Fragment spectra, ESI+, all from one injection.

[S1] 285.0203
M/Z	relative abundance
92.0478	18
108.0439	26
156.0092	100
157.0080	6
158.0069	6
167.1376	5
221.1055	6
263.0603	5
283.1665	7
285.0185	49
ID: Tentatively Sulfachloropyridazine, Nc1ccc(S(=O)(=O)Nc2ccc(Cl)nn2)cc1 (C10H9ClN4O2S, [M+H]+). Likely class: Benzene and substituted derivatives. tR 2.5 min.
Peak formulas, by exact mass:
- 285.0185 precursor
- 108.0439 C6H6NO+ loss of C4H4ClN3OS
Chance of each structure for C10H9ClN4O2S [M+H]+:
- Sulfachloropyridazine, Nc1ccc(S(=O)(=O)Nc2ccc(Cl)nn2)cc1: 0.58
- Sulfaclozine, Nc1ccc(S(=O)(=O)Nc2cncc(Cl)n2)cc1: 0.35
- something else: 0.07

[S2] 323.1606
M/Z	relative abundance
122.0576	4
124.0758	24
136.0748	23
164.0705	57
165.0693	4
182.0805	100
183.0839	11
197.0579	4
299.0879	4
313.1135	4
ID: Ion formula probably C16H23N2O5+. tR 2.6 min.
Peak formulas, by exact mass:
- 182.0805 C9H12NO3+ loss of C7H11NO2
- 165.0693 C13H9+ loss of C3H14N2O5
- 164.0705 C9H10NO2+ loss of C7H13NO3
- 136.0748 C8H10NO+ loss of C8H13NO4
- 124.0758 C7H10NO+ loss of C9H13NO4

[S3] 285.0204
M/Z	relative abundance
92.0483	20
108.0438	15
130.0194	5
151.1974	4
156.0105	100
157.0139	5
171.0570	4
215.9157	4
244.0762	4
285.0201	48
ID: Tentatively Sulfachloropyridazine, Nc1ccc(S(=O)(=O)Nc2ccc(Cl)nn2)cc1 (C10H9ClN4O2S, [M+H]+). A better scan would help confirm this. tR 2.5 min.
Peak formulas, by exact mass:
- 285.0201 precursor
- 156.0105 C6H6NO2S+ loss of C4H4ClN3
- 108.0438 C6H6NO+ loss of C4H4ClN3OS
- 92.0483 C6H6N+ loss of C4H4ClN3O2S
Chance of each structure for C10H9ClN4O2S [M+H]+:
- Sulfachloropyridazine, Nc1ccc(S(=O)(=O)Nc2ccc(Cl)nn2)cc1: 0.54
- Sulfaclozine, Nc1ccc(S(=O)(=O)Nc2cncc(Cl)n2)cc1: 0.28
- sulfachlorpyrazine, Nc1ccc(S(=O)(=O)Nc2cnc(Cl)cn2)cc1: 0.03
- something else: 0.15

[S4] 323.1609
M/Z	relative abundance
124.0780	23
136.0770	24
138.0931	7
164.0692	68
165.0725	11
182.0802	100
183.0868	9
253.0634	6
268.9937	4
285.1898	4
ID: Ion formula probably C16H23N2O5+. A better scan would help confirm this. tR 2.6 min.
Peak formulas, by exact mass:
- 182.0802 C9H12NO3+ loss of C7H11NO2
- 136.0770 C8H10NO+ loss of C8H13NO4

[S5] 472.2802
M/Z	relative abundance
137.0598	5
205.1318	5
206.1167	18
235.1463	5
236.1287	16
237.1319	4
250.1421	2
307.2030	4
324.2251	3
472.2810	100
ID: Ion formula probably C26H38N3O5+. tR 2.6 min.
Peak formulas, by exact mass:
- 472.2810 precursor
- 307.2030 C17H27N2O3+ loss of C9H11NO2
- 250.1421 C14H20NO3+
- 236.1287 C13H18NO3+
- 206.1167 C12H16NO2+
- 137.0598 C8H9O2+
Chance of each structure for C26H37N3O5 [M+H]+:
- COc1cc(CCC(=O)NCCCN(CCCCN)C(=O)CCc2ccc(O)cc2)ccc1O (in silico): 0.07
- COc1cc(CCC(=O)NCCCCNCCCNC(=O)CCc2ccc(O)cc2)ccc1O (in silico): 0.03
- something else: 0.90

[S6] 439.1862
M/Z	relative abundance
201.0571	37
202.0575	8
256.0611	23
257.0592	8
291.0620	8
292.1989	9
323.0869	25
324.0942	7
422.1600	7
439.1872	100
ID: Ion formula probably C24H27N2O6+. A better scan would help confirm this. tR 2.7 min.
Peak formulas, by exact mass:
- 439.1872 precursor
- 422.1600 C24H24NO6+ loss of NH3
- 291.0620 C13H11N2O6+ loss of C11H16
- 256.0611 C14H10NO4+ loss of C10H17NO2

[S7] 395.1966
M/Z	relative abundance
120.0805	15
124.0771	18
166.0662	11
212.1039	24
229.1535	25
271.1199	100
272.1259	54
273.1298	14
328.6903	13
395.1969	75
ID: Ion formula probably C23H27N2O4+. tR 3.0 min.
Peak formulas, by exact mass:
- 395.1969 precursor
- 229.1535 C11H21N2O3+ loss of C12H6O
- 166.0662 C12H8N+
- 120.0805 C8H10N+

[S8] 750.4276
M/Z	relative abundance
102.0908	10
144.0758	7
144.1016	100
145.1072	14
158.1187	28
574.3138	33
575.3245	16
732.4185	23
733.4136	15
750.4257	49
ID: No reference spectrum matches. No formula scored well. Losses from the precursor: H2O to 732.4185. Fragments with one fitting formula: 158.1187 C8H16NO2+, 144.0758 C5H10N3O2+. tR 3.0 min.

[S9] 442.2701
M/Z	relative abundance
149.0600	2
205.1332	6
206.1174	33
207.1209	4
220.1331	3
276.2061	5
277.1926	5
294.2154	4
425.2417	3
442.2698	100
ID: C25H36N3O4+; most likely C25H35N3O4 as [M+H]+. No structure assigned. Likely class: Phenols. tR 2.6 min.
Peak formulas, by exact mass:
- 442.2698 precursor
- 425.2417 C25H33N2O4+ loss of NH3
- 294.2154 C16H28N3O2+ loss of C9H8O2
- 277.1926 C16H25N2O2+ loss of C9H11NO2
- 276.2061 C16H26N3O+ loss of C9H10O3
- 220.1331 C13H18NO2+
- 206.1174 C12H16NO2+
- 205.1332 C12H17N2O+
- 149.0600 C9H9O2+
Chance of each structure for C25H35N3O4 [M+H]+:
- NCCCCN(CCCNC(=O)CCc1ccc(O)cc1)C(=O)CCc1ccc(O)cc1 (in silico): 0.11
- O=C(CCc1ccc(O)cc1)NCCCCNCCCNC(=O)CCc1ccc(O)cc1 (in silico): 0.05
- something else: 0.84

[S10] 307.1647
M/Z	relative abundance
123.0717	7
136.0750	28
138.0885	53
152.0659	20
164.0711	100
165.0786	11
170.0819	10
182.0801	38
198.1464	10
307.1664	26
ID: C16H23N2O4+; most likely C16H22N2O4 as [M+H]+. No structure assigned. A better scan would help confirm this. tR 2.8 min.
Peak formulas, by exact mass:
- 307.1664 precursor
- 182.0801 C9H12NO3+ loss of C7H11NO
- 170.0819 C8H12NO3+ loss of C8H11NO
- 164.0711 C9H10NO2+ loss of C7H13NO2
- 136.0750 C8H10NO+ loss of C8H13NO3

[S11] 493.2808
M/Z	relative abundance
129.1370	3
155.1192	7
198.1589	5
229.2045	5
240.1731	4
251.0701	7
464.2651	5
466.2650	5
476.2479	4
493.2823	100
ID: Tentatively O=C1C2c3cc(ccc3OC2c2ccc(O)cc2)C2CC(O)=NCCCN1CCCCNCCCN2 or a related isomer (C28H36N4O4, [M+H]+). A better scan would help confirm this. tR 2.4 min.
Peak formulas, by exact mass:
- 493.2823 precursor
- 251.0701 C16H11O3+
- 240.1731 C17H22N+
- 198.1589 C10H20N3O+
- 155.1192 C8H15N2O+
Chance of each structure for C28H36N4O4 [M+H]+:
- O=C1C2c3cc(ccc3OC2c2ccc(O)cc2)C2CC(O)=NCCCN1CCCCNCCCN2: 0.38
- O=C1CC2NCCCNCCCCN(CCCN1)C(=O)C1c3c(cccc32)OC1c1ccc(O)cc1: 0.11
- O=C1CC2NCCCNCCCCN(CCCN1)C(=O)C=Cc1ccc(O)c(c1)Oc1ccc2cc1: 0.05
- something else: 0.46

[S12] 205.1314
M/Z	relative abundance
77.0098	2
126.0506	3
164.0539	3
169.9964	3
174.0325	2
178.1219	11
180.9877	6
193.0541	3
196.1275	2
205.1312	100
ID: Ion formula C10H18N2NaO+; adduct and structure open. A better scan would help confirm this. tR 3.0 min.

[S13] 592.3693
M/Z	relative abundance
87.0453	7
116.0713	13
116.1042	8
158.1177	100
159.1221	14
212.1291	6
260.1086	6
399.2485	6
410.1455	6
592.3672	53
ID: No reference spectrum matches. Formula candidates: C29H54NO11+, score 0.26. Fragments with one fitting formula: 116.0713 C5H10NO2+, 87.0453 C4H7O2+. tR 2.7 min.

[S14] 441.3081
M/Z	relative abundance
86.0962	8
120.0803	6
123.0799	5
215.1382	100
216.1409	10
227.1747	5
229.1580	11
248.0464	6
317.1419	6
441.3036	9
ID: Ion formula probably C22H41N4O5+. A better scan would help confirm this. tR 2.9 min.
Peak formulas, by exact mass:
- 441.3036 precursor
- 229.1580 C16H21O+
- 227.1747 C12H23N2O2+
- 215.1382 C10H19N2O3+
- 123.0799 C8H11O+
- 120.0803 C8H10N+
- 86.0962 C5H12N+

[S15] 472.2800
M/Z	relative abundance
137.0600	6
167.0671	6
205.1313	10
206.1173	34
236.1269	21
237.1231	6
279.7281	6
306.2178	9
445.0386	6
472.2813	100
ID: C26H38N3O5+; most likely C26H37N3O5 as [M+H]+. No structure assigned. Likely class: Phenols. A better scan would help confirm this. tR 2.6 min.
Peak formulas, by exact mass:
- 472.2813 precursor
- 306.2178 C17H28N3O2+ loss of C9H10O3
- 237.1231 C12H17N2O3+
- 236.1269 C13H18NO3+
- 206.1173 C12H16NO2+
- 167.0671 C4H11N2O5+
- 137.0600 C8H9O2+

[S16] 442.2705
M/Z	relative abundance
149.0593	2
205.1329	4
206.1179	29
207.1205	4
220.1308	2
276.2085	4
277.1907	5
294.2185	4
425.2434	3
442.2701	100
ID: C25H36N3O4+; most likely C25H35N3O4 as [M+H]+. No structure assigned. Likely class: Phenols. tR 2.6 min.
Peak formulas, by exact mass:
- 442.2701 precursor
- 425.2434 C25H33N2O4+ loss of NH3
- 294.2185 C16H28N3O2+ loss of C9H8O2
- 277.1907 C16H25N2O2+ loss of C9H11NO2
- 220.1308 C8H18N3O4+
- 206.1179 C12H16NO2+
- 205.1329 C12H17N2O+
- 149.0593 C9H9O2+
Chance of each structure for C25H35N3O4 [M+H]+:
- NCCCCN(CCCNC(=O)CCc1ccc(O)cc1)C(=O)CCc1ccc(O)cc1 (in silico): 0.11
- O=C(CCc1ccc(O)cc1)NCCCCNCCCNC(=O)CCc1ccc(O)cc1 (in silico): 0.05
- something else: 0.84

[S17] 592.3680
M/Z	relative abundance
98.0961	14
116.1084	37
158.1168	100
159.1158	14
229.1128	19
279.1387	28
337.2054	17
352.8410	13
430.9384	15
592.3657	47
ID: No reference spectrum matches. No formula scored well. Fragments with one fitting formula: 98.0961 C6H12N+. tR 2.7 min.

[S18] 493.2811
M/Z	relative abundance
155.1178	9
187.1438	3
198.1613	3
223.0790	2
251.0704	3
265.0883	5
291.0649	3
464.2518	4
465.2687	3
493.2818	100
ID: Tentatively O=C1C2c3cc(ccc3OC2c2ccc(O)cc2)C2CC(O)=NCCCN1CCCCNCCCN2 or a related isomer (C28H36N4O4, [M+H]+). A better scan would help confirm this. tR 2.5 min.
Peak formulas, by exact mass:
- 464.2518 C27H34N3O4+ loss of CH3N
- 291.0649 C18H11O4+
- 251.0704 C16H11O3+
- 187.1438 C9H19N2O2+
- 155.1178 C8H15N2O+
Chance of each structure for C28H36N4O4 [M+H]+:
- O=C1C2c3cc(ccc3OC2c2ccc(O)cc2)C2CC(O)=NCCCN1CCCCNCCCN2: 0.38
- O=C1CC2NCCCNCCCCN(CCCN1)C(=O)C1c3c(cccc32)OC1c1ccc(O)cc1: 0.11
- O=C1CC2NCCCNCCCCN(CCCN1)C(=O)C=Cc1ccc(O)c(c1)Oc1ccc2cc1: 0.05
- something else: 0.46

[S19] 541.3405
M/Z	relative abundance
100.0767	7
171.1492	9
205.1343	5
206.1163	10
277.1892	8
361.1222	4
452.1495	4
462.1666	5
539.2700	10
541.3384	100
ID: Ion formula probably C30H45N4O5+. A better scan would help confirm this. tR 2.7 min.

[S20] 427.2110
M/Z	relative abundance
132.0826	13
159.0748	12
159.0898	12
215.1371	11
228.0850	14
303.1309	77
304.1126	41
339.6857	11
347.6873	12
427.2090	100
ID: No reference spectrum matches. No formula scored well. tR 2.8 min.

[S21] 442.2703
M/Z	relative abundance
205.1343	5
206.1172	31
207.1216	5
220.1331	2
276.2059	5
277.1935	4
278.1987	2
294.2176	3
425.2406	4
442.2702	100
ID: C25H36N3O4+; most likely C25H35N3O4 as [M+H]+. No structure assigned. tR 2.5 min.
Peak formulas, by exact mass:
- 442.2702 precursor
- 425.2406 C25H33N2O4+ loss of NH3
- 294.2176 C16H28N3O2+ loss of C9H8O2
- 277.1935 C21H25+ loss of C4H11N3O4
- 276.2059 C16H26N3O+ loss of C9H10O3
- 220.1331 C13H18NO2+
- 206.1172 C12H16NO2+
- 205.1343 C12H17N2O+
Chance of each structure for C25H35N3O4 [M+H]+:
- NCCCCN(CCCNC(=O)CCc1ccc(O)cc1)C(=O)CCc1ccc(O)cc1 (in silico): 0.11
- O=C(CCc1ccc(O)cc1)NCCCCNCCCNC(=O)CCc1ccc(O)cc1 (in silico): 0.05
- something else: 0.84

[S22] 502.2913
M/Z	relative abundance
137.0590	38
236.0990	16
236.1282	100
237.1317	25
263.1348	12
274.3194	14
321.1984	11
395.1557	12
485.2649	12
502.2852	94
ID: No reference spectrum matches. Formula candidates: C27H40N3O6+, score 0.38. Losses from the precursor: NH3 to 485.2649. tR 2.7 min.

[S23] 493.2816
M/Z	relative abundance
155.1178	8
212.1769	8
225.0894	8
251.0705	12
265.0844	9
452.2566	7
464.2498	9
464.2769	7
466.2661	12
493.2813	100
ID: Ion formula C28H37N4O4+; adduct and structure open. A better scan would help confirm this. tR 2.4 min.
Peak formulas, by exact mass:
- 493.2813 precursor
- 452.2566 C26H34N3O4+ loss of C2H3N
- 251.0705 C16H11O3+
- 212.1769 C11H22N3O+
- 155.1178 C8H15N2O+

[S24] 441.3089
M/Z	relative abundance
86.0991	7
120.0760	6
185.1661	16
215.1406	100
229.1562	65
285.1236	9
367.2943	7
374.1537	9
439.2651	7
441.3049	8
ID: Ion formula probably C22H41N4O5+. A better scan would help confirm this. tR 2.8 min.
Peak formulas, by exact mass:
- 441.3049 precursor
- 229.1562 C11H21N2O3+
- 215.1406 C10H19N2O3+
- 185.1661 C10H21N2O+
- 120.0760 C3H10N3O2+

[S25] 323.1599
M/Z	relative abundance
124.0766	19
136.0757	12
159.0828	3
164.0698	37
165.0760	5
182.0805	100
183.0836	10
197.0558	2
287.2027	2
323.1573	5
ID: Ion formula probably C16H23N2O5+. tR 2.6 min.
Peak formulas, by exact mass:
- 323.1573 precursor
- 182.0805 C9H12NO3+ loss of C7H11NO2
- 164.0698 C9H10NO2+ loss of C7H13NO3
- 136.0757 C8H10NO+ loss of C8H13NO4
- 124.0766 C7H10NO+ loss of C9H13NO4

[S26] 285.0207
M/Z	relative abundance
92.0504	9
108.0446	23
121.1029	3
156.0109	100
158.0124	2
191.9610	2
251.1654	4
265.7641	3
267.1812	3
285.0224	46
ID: Tentatively Sulfachloropyridazine, Nc1ccc(S(=O)(=O)Nc2ccc(Cl)nn2)cc1 (C10H9ClN4O2S, [M+H]+). Likely class: Benzene and substituted derivatives. A better scan would help confirm this. tR 2.5 min.
Peak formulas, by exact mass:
- 285.0224 precursor
- 156.0109 C6H6NO2S+ loss of C4H4ClN3
- 108.0446 C6H6NO+ loss of C4H4ClN3OS
- 92.0504 C6H6N+ loss of C4H4ClN3O2S
Chance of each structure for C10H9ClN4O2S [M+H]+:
- Sulfachloropyridazine, Nc1ccc(S(=O)(=O)Nc2ccc(Cl)nn2)cc1: 0.54
- Sulfaclozine, Nc1ccc(S(=O)(=O)Nc2cncc(Cl)n2)cc1: 0.33
- sulfachlorpyrazine, Nc1ccc(S(=O)(=O)Nc2cnc(Cl)cn2)cc1: 0.03
- something else: 0.10

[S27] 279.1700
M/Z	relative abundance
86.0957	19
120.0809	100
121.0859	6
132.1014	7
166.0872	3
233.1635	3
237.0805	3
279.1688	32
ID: Tentatively H-Phe-Leu-OH, CC(C)CC(NC(=O)C(N)Cc1ccccc1)C(=O)O or a related isomer (C15H22N2O3, [M+H]+). tR 2.5 min.
Peak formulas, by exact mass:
- 279.1688 precursor
- 132.1014 C6H14NO2+ loss of C9H9NO
- 120.0809 C8H10N+ loss of C7H13NO3
- 86.0957 C5H12N+ loss of C10H11NO3

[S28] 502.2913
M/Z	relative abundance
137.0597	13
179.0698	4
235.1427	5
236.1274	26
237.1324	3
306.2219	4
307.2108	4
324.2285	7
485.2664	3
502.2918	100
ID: Ion formula probably C27H40N3O6+. tR 2.7 min.
Peak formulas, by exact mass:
- 502.2918 precursor
- 485.2664 C27H37N2O6+ loss of NH3
- 324.2285 C17H30N3O3+ loss of C10H10O3
- 307.2108 C15H31O6+ loss of C12H9N3
- 306.2219 C22H28N+ loss of C5H12N2O6
- 236.1274 C13H18NO3+
- 235.1427 C13H19N2O2+
- 179.0698 C10H11O3+
- 137.0597 C8H9O2+

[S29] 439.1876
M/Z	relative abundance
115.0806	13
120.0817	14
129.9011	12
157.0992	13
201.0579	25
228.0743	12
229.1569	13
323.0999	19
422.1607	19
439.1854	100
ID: Ion formula probably C24H27N2O6+. A better scan would help confirm this. tR 2.9 min.

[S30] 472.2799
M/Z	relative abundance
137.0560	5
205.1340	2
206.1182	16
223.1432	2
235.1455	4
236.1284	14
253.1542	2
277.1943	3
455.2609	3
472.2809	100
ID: C26H38N3O5+; most likely C26H37N3O5 as [M+H]+. No structure assigned. Likely class: Phenols. A better scan would help confirm this. tR 2.6 min.
Peak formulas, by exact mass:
- 472.2809 precursor
- 277.1943 C21H25+ loss of C5H13N3O5
- 253.1542 C13H21N2O3+
- 236.1284 C13H18NO3+
- 235.1455 C13H19N2O2+
- 223.1432 C12H19N2O2+
- 206.1182 C12H16NO2+
- 205.1340 C12H17N2O+
- 137.0560 C3H9N2O4+

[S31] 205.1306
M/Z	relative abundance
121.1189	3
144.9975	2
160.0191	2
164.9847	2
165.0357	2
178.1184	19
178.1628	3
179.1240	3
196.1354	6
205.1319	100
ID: Ion formula C10H18N2NaO+; adduct and structure open. A better scan would help confirm this. tR 3.0 min.

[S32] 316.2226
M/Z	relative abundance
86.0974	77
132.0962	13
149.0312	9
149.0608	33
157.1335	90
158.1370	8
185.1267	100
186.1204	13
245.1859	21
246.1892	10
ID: C15H30N3O4+; most likely C15H29N3O4 as [M+H]+. No structure assigned. A better scan would help confirm this. tR 2.5 min.
Peak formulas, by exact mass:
- 245.1859 C12H25N2O3+ loss of C3H5NO
- 157.1335 C8H17N2O+ loss of C7H13NO3
- 149.0608 C9H9O2+ loss of C6H21N3O2
- 86.0974 C5H12N+
Chance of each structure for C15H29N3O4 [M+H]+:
- Ala-Leu-Leu, CC(C)CC(NC(=O)C(CC(C)C)NC(=O)C(C)N)C(=O)O: 0.10
- Ala-Leu-Ile, CCC(C)C(NC(=O)C(CC(C)C)NC(=O)C(C)N)C(=O)O: 0.04
- Ala-Ile-Ile, CCC(C)C(NC(=O)C(NC(=O)C(C)N)C(C)CC)C(=O)O: 0.03
- Ala-Ile-Leu, CCC(C)C(NC(=O)C(C)N)C(=O)NC(CC(C)C)C(=O)O: 0.03
- something else: 0.80

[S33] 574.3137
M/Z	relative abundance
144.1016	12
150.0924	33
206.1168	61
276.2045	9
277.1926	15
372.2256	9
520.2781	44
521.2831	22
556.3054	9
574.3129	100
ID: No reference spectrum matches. Formula candidates: C30H44N3O8+, score 0.14. Losses from the precursor: H2O to 556.3054. Fragments with one fitting formula: 150.0924 C9H12NO+. tR 2.6 min.

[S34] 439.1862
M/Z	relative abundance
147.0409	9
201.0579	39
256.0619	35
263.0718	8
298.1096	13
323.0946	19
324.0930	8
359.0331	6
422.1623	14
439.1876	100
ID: Ion formula probably C24H27N2O6+. A better scan would help confirm this. tR 2.7 min.
Peak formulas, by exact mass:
- 439.1876 precursor
- 422.1623 C24H24NO6+ loss of NH3
- 298.1096 C17H16NO4+ loss of C7H11NO2
- 263.0718 C17H11O3+ loss of C7H16N2O3
- 256.0619 C14H10NO4+ loss of C10H17NO2
- 147.0409 C4H7N2O4+

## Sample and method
Organism: Homo sapiens
Mass spectrometer: impact
This injection: extract: ethanol-water (9:1); method: C18 reverse phase, ESI positive, Maxis Impact HD; time: day 18; clinical group: healthy; material: feces
Data set: Malawi Legume Study
Keywords: Stool, metabolomics
